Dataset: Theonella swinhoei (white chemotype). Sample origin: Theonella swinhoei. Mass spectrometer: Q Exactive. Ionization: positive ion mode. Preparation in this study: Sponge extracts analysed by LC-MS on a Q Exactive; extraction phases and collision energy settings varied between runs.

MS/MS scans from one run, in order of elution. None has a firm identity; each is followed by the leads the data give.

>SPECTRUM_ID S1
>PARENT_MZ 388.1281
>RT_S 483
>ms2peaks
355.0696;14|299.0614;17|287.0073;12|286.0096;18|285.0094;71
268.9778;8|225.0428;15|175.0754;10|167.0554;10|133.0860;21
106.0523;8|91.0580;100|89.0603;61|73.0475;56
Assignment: Likely siloxane background ion. Confidence 0.95.

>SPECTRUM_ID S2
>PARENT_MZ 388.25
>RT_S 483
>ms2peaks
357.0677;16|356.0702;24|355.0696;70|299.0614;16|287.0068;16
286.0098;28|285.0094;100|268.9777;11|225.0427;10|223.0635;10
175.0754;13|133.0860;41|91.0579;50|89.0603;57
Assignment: Reads as magnesium adduct ion (MgC14H37N4O5Na+). Confidence 0.85.

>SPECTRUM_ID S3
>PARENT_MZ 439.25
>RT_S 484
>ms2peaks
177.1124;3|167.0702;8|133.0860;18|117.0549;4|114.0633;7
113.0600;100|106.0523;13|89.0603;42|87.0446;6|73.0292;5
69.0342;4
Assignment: Low-mass fragments fit 113.0600 C6H9O2+, 89.0603 C4H9O2+, 87.0446 C4H7O2+.

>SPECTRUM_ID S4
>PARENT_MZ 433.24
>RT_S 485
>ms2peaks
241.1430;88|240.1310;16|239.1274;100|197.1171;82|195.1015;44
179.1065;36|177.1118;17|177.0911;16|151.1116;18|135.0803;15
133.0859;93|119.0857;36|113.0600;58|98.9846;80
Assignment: Low-mass fragments fit 119.0857 C9H11+, 113.0600 C6H9O2+.

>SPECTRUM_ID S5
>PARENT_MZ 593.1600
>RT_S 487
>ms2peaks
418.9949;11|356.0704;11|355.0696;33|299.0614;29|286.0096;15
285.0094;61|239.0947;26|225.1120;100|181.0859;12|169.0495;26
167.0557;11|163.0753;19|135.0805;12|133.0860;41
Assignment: Likely siloxane background ion. A better scan would help confirm this. Confidence 0.80.

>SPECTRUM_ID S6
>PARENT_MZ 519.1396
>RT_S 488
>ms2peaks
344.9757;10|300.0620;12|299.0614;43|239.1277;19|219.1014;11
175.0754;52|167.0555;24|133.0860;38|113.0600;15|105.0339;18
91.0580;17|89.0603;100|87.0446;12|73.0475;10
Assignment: Likely metal adduct ion. Confidence 0.79.

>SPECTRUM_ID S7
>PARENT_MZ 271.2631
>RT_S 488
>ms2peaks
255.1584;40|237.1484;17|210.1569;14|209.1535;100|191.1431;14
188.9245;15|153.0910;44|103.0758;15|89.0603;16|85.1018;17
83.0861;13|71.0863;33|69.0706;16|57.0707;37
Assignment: Low-mass fragments fit 103.0758 C5H11O2+, 89.0603 C4H9O2+, 85.1018 C6H13+, 83.0861 C6H11+, 71.0863 C5H11+, 69.0706 C5H9+, 57.0707 C4H9+.

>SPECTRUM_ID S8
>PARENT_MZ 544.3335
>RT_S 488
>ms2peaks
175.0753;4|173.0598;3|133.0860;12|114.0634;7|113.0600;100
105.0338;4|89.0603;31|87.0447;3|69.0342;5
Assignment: Low-mass fragments fit 113.0600 C6H9O2+, 89.0603 C4H9O2+.

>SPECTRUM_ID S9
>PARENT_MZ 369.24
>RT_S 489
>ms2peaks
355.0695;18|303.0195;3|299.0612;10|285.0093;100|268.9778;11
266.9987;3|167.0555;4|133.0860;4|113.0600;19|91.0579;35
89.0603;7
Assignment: Likely siloxane background ion. Confidence 0.95.

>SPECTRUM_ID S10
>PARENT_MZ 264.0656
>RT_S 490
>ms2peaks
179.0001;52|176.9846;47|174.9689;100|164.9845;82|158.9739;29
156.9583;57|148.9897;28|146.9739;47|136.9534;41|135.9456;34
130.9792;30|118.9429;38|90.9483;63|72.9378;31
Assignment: Reads as iron adduct ion (FeC10H19NO2Na+). Confidence 0.87.

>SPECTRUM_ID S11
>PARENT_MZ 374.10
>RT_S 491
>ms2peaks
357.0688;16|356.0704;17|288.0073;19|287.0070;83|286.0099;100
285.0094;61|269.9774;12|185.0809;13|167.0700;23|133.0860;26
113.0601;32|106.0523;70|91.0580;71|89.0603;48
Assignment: Low-mass fragments fit 113.0601 C6H9O2+, 89.0603 C4H9O2+.

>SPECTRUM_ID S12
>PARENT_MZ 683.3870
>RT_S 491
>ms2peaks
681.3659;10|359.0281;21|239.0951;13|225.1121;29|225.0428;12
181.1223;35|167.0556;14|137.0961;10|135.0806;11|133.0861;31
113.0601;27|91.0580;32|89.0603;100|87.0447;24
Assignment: Low-mass fragments fit 113.0601 C6H9O2+, 89.0603 C4H9O2+, 87.0447 C4H7O2+.

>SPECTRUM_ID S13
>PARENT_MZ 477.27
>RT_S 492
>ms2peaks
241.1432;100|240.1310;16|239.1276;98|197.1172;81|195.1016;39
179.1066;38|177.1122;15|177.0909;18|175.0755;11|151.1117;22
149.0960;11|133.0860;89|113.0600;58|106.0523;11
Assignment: Low-mass fragments fit 113.0600 C6H9O2+.

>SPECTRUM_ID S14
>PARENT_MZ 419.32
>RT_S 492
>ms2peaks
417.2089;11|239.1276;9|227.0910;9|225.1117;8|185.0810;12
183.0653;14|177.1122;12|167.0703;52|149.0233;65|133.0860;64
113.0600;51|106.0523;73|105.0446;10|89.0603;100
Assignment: Low-mass fragments fit 113.0600 C6H9O2+, 105.0446 C6H5N2+, 89.0603 C4H9O2+.

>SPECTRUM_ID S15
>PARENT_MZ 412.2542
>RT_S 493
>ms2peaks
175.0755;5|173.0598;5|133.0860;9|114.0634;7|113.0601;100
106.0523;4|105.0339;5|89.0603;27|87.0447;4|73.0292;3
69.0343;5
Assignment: Low-mass fragments fit 113.0601 C6H9O2+, 89.0603 C4H9O2+.

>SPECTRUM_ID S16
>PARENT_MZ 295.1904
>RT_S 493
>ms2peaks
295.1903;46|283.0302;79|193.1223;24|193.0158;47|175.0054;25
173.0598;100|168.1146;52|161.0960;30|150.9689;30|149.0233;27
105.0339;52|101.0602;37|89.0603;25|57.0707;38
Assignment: Low-mass fragments fit 101.0602 C5H9O2+, 89.0603 C4H9O2+, 57.0707 C4H9+.

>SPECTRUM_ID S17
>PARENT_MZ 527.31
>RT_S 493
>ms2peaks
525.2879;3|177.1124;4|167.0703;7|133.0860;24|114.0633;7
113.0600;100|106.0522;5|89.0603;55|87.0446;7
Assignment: Low-mass fragments fit 113.0600 C6H9O2+, 89.0603 C4H9O2+, 87.0446 C4H7O2+.

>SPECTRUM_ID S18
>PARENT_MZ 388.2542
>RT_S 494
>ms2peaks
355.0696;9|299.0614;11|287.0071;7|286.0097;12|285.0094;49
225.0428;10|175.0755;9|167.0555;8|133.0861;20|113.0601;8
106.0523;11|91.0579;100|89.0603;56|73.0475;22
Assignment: Low-mass fragments fit 113.0601 C6H9O2+, 89.0603 C4H9O2+.

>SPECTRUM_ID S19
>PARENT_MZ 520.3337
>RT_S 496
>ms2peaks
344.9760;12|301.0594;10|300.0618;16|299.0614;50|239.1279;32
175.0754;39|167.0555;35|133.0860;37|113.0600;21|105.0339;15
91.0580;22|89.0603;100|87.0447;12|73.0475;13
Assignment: Low-mass fragments fit 113.0600 C6H9O2+, 89.0603 C4H9O2+, 87.0447 C4H7O2+.

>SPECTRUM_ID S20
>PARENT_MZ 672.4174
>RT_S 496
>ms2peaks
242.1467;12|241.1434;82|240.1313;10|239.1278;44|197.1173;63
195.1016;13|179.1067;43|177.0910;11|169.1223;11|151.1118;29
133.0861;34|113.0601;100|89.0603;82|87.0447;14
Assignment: Low-mass fragments fit 113.0601 C6H9O2+, 89.0603 C4H9O2+, 87.0447 C4H7O2+.

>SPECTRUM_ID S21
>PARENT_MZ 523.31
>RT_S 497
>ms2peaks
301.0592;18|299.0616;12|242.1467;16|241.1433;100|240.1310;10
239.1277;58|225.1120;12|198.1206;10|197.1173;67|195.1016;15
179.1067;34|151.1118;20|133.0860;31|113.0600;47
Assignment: Low-mass fragments fit 113.0600 C6H9O2+.

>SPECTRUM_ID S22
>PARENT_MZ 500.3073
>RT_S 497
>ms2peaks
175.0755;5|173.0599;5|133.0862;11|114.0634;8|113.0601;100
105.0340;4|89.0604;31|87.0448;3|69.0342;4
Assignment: Low-mass fragments fit 113.0601 C6H9O2+, 89.0604 C4H9O2+.

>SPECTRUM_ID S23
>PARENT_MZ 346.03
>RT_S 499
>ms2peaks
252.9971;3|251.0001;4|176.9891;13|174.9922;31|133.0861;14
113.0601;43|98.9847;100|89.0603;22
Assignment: Low-mass fragments fit 113.0601 C6H9O2+, 89.0603 C4H9O2+.

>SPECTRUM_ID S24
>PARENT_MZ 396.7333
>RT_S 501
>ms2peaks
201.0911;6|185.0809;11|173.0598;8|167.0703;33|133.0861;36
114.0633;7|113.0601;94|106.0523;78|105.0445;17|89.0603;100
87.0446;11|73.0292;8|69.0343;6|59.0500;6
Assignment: Low-mass fragments fit 113.0601 C6H9O2+, 89.0603 C4H9O2+, 87.0446 C4H7O2+, 73.0292 C3H5O2+, 69.0343 C4H5O+, 59.0500 C3H7O+.

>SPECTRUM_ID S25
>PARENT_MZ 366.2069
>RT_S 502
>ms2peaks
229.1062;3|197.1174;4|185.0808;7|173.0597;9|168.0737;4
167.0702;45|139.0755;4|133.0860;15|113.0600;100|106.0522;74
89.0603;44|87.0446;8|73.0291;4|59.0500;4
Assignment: Low-mass fragments fit 113.0600 C6H9O2+, 89.0603 C4H9O2+, 87.0446 C4H7O2+.

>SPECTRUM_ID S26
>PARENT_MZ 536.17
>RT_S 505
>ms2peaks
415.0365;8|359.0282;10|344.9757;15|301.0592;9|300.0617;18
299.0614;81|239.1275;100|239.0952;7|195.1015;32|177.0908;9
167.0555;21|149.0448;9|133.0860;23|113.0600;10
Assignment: Likely siloxane background ion. A better scan would help confirm this. Confidence 0.93.

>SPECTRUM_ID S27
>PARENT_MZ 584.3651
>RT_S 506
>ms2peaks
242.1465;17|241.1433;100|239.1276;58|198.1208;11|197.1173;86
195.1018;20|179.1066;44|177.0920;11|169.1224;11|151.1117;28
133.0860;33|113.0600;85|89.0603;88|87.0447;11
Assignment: Low-mass fragments fit 113.0600 C6H9O2+, 89.0603 C4H9O2+, 87.0447 C4H7O2+.

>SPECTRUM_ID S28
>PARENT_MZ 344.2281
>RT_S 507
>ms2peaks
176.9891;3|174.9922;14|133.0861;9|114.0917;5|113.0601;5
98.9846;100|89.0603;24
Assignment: Low-mass fragments fit 114.0917 C6H12NO+, 89.0603 C4H9O2+.

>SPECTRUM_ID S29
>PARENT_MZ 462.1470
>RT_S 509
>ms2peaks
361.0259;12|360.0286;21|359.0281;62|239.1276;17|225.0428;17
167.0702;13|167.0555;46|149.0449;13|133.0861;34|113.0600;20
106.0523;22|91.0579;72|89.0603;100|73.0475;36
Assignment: Likely siloxane background ion. Confidence 0.95.
